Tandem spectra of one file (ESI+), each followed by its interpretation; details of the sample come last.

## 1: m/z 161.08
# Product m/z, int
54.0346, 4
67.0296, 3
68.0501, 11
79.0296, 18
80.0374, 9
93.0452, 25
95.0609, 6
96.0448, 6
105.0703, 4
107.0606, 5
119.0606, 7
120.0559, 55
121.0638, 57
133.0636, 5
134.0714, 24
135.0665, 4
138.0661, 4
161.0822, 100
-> Fragments with one fitting formula: 107.0606 C6H7N2+, 96.0448 C5H6NO+, 95.0609 C5H7N2+, 93.0452 C5H5N2+, 79.0296 C4H3N2+, 68.0501 C4H6N+, 67.0296 C3H3N2+, 54.0346 C3H4N+. No formula scored well. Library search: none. Elutes at 657 s.

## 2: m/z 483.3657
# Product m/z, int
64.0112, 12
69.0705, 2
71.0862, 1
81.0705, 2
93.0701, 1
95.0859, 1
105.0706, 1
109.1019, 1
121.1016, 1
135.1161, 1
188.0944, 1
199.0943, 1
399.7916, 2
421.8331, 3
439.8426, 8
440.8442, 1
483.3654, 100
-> Fragments with one fitting formula: 109.1019 C8H13+, 105.0706 C8H9+, 95.0859 C7H11+, 93.0701 C7H9+, 81.0705 C6H9+, 71.0862 C5H11+, 69.0705 C5H9+. No formula scored well. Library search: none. Elutes at 639 s.

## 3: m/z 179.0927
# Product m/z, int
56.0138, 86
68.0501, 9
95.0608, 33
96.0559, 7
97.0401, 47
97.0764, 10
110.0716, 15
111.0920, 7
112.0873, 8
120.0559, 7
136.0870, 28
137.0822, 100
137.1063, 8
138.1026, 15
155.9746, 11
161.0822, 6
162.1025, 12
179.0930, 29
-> Fragments with one fitting formula: 136.0870 C7H10N3+, 120.0559 C6H6N3+, 112.0873 C5H10N3+, 111.0920 C6H11N2+, 110.0716 C5H8N3+, 97.0764 C5H9N2+, 97.0401 C4H5N2O+, 96.0559 C4H6N3+, 95.0608 C5H7N2+, 68.0501 C4H6N+, 56.0138 C2H2NO+. No formula scored well. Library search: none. Elutes at 644 s.

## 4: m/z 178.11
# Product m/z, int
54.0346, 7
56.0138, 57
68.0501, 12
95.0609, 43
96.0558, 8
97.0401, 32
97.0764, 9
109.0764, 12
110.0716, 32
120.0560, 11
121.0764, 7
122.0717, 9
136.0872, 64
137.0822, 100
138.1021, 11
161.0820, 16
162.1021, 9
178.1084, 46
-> Fragments with one fitting formula: 136.0872 C7H10N3+, 122.0717 C6H8N3+, 121.0764 C7H9N2+, 120.0560 C6H6N3+, 110.0716 C5H8N3+, 109.0764 C6H9N2+, 97.0764 C5H9N2+, 96.0558 C4H6N3+, 95.0609 C5H7N2+. No formula scored well. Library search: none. Elutes at 631 s.

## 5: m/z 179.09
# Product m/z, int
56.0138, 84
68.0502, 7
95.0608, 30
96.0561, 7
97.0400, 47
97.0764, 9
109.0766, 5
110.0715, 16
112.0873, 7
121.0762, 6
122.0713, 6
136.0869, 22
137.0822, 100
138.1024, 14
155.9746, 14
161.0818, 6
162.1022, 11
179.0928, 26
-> Fragments with one fitting formula: 112.0873 C5H10N3+, 110.0715 C5H8N3+, 109.0766 C6H9N2+, 97.0764 C5H9N2+, 97.0400 C4H5N2O+, 95.0608 C5H7N2+, 68.0502 C4H6N+, 56.0138 C2H2NO+. No formula scored well. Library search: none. Elutes at 632 s.

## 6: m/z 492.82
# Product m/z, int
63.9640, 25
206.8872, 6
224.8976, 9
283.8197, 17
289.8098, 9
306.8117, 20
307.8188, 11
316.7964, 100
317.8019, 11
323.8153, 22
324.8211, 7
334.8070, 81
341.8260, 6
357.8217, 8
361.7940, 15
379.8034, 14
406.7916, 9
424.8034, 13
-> Likely inorganic or metal-containing ion. (p = 0.80). Elutes at 648 s.

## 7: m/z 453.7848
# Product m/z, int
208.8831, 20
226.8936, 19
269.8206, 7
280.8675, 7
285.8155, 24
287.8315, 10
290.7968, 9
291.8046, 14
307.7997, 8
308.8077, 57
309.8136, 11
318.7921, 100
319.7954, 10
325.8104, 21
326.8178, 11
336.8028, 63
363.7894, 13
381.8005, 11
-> Likely inorganic or metal-containing ion. (p = 0.80). Elutes at 654 s.

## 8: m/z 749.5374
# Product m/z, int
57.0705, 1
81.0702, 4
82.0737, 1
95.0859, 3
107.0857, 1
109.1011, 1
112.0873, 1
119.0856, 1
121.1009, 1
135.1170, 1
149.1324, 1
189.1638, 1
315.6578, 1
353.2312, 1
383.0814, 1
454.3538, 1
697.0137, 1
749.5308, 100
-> Fragments with one fitting formula: 119.0856 C9H11+, 112.0873 C5H10N3+, 109.1011 C8H13+, 107.0857 C8H11+, 95.0859 C7H11+, 81.0702 C6H9+, 57.0705 C4H9+. No formula scored well. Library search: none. Elutes at 637 s.

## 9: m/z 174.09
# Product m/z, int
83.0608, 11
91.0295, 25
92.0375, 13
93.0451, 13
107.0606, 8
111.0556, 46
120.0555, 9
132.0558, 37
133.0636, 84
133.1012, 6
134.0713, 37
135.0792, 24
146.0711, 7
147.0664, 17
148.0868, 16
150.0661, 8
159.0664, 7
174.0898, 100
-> Fragments with one fitting formula: 146.0711 C8H8N3+, 134.0713 C7H8N3+, 132.0558 C7H6N3+, 120.0555 C6H6N3+, 107.0606 C6H7N2+. No formula scored well. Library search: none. Elutes at 653 s.

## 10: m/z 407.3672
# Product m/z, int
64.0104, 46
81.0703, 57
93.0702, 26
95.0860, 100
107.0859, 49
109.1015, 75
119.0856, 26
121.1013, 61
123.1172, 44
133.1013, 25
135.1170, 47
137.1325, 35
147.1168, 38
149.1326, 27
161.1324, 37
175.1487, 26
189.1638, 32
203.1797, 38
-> Fragments with one fitting formula: 137.1325 C10H17+, 119.0856 C9H11+, 109.1015 C8H13+, 107.0859 C8H11+, 95.0860 C7H11+, 93.0702 C7H9+, 81.0703 C6H9+. No formula scored well. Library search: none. Elutes at 657 s.

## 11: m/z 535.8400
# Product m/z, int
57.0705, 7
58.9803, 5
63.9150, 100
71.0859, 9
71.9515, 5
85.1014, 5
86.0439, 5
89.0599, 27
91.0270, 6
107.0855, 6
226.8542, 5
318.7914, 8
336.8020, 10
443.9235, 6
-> Likely inorganic or metal-containing ion. A better scan would help confirm this. (p = 0.78). Elutes at 656 s.

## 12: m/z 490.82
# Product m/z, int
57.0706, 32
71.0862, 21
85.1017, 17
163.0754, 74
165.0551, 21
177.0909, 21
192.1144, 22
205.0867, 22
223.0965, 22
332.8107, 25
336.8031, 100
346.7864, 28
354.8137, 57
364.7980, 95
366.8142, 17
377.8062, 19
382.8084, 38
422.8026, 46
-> Likely inorganic or metal-containing ion. A better scan would help confirm this. (p = 0.78). Elutes at 645 s.

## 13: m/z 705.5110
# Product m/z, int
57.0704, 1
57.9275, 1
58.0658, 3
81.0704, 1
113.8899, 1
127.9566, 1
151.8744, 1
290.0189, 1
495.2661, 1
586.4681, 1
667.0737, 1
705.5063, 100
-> Fragments with one fitting formula: 81.0704 C6H9+, 58.0658 C3H8N+, 57.0704 C4H9+. No formula scored well. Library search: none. Elutes at 618 s.

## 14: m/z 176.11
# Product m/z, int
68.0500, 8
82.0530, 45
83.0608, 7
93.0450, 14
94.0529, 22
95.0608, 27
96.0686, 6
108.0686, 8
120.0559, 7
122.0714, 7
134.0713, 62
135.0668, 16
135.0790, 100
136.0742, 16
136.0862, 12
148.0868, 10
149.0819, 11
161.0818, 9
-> No formula scored well. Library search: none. Elutes at 644 s.

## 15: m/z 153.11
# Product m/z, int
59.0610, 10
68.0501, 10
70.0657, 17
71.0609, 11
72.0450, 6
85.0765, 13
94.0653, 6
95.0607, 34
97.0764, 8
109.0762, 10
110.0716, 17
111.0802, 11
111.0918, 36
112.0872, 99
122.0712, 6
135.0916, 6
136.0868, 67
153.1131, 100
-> Fragments with one fitting formula: 85.0765 C4H9N2+, 71.0609 C3H7N2+, 70.0657 C4H8N+, 59.0610 C2H7N2+. No formula scored well. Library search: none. Elutes at 658 s.

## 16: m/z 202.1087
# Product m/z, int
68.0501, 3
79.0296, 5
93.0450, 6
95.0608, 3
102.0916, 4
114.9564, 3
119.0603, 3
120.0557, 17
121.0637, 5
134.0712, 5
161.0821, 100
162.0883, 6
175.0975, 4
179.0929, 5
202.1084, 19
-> Fragments with one fitting formula: 120.0557 C6H6N3+, 93.0450 C5H5N2+, 79.0296 C4H3N2+. No formula scored well. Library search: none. Elutes at 636 s.

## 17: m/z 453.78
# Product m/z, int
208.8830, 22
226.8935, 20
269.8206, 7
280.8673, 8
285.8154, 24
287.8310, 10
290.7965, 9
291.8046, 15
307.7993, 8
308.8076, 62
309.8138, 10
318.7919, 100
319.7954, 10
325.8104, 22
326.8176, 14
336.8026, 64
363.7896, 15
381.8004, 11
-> Likely inorganic or metal-containing ion. (p = 0.80). Elutes at 622 s.

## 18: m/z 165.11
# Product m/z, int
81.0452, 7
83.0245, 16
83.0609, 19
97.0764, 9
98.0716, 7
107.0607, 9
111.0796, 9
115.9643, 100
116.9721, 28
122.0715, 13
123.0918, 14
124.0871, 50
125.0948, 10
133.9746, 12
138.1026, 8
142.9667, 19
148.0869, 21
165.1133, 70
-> Fragments with one fitting formula: 98.0716 C4H8N3+, 97.0764 C5H9N2+, 83.0609 C4H7N2+. No formula scored well. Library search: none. Elutes at 635 s.

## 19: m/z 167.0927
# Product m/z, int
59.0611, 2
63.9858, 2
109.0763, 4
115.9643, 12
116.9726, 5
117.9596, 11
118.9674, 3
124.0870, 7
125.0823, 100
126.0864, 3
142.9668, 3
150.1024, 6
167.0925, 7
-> Fragments with one fitting formula: 125.0823 C5H9N4+, 124.0870 C6H10N3+. No formula scored well. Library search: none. Elutes at 639 s.

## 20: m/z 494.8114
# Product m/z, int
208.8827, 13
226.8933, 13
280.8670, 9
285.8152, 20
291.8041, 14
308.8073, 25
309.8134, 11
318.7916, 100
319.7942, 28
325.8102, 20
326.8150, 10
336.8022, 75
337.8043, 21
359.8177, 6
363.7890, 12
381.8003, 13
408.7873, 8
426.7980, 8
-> Likely inorganic or metal-containing ion. (p = 0.80). Elutes at 638 s.

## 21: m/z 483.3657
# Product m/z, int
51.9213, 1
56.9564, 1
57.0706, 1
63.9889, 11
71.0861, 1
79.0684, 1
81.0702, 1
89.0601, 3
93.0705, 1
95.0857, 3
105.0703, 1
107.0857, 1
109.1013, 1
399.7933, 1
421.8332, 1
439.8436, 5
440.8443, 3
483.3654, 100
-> Fragments with one fitting formula: 109.1013 C8H13+, 107.0857 C8H11+, 105.0703 C8H9+, 95.0857 C7H11+, 93.0705 C7H9+, 89.0601 C4H9O2+, 81.0702 C6H9+, 71.0861 C5H11+, 57.0706 C4H9+. No formula scored well. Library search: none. Elutes at 660 s.

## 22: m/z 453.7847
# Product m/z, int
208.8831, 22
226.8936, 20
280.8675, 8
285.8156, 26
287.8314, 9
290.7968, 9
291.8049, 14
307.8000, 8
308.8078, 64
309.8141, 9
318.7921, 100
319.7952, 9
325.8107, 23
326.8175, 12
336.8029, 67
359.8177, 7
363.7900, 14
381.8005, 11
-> Likely inorganic or metal-containing ion. (p = 0.80). Elutes at 633 s.

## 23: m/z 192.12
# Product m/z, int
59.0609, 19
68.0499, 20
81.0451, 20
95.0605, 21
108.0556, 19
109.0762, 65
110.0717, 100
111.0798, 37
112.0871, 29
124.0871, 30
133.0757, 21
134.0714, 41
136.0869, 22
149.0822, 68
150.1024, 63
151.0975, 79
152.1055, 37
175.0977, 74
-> No formula scored well. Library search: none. Elutes at 651 s.

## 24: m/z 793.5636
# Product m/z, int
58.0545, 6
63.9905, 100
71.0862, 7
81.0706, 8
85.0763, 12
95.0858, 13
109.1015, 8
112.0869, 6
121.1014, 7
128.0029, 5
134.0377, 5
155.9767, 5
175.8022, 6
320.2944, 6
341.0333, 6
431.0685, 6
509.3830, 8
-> Fragments with one fitting formula: 112.0869 C5H10N3+, 109.1015 C8H13+, 95.0858 C7H11+, 85.0763 C4H9N2+, 81.0706 C6H9+, 71.0862 C5H11+. No formula scored well. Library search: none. Elutes at 652 s.

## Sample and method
Source: Euphorbiaceae
MS platform: Q-Exactive Plus
Preparation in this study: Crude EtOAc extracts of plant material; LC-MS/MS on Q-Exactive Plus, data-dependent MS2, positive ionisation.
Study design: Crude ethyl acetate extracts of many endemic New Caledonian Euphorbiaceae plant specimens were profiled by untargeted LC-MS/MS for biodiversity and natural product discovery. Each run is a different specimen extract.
Material: plant crude extract
Method: Q-Exactive Plus, ddMS2, positive mode
Extract: ethyl acetate
Setting: New Caledonia
Data set: New Caledonian Euphorbiaceae part2
Repository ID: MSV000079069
